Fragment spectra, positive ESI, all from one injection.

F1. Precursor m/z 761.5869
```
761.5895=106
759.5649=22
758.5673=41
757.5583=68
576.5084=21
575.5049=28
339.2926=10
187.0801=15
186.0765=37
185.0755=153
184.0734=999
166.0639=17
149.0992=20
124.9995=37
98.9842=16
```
Likely the lipid PC 34:1 (C42H82NO8P, [M+H]+). The selected precursor is its M+1 isotope peak. Estimated probability 0.87. RT 818 s.

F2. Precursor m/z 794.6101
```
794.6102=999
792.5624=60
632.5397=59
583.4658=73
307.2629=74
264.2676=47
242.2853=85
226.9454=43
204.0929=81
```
Ion formula C44H85NNaO9+; adduct and structure open. This ion alone may not settle the call. RT 812 s.

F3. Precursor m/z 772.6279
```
612.5870=90
611.5778=261
610.6959=80
610.5772=999 [C38H76NO4+]
605.4477=64
594.5652=88
593.5709=160
592.5669=288 [C38H74NO3+]
328.3206=110 [C20H42NO2+]
310.3202=81
283.2885=67
282.2809=170
265.2679=72
264.2687=93 [C18H34N+]
247.2418=98 [C18H31+]
184.0733=46
121.0985=78
```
Ion C44H86NO9+, likely [M+H]+ of C44H85NO9; structure open. Class: Sphingolipids. Estimated probability 0.95. RT 812 s.

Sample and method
Organism: Homo sapiens
MS platform: maXis
Study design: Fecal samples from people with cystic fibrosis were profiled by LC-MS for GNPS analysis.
Sample: material: feces; clinical group: cystic fibrosis
Study: CF Fecal study
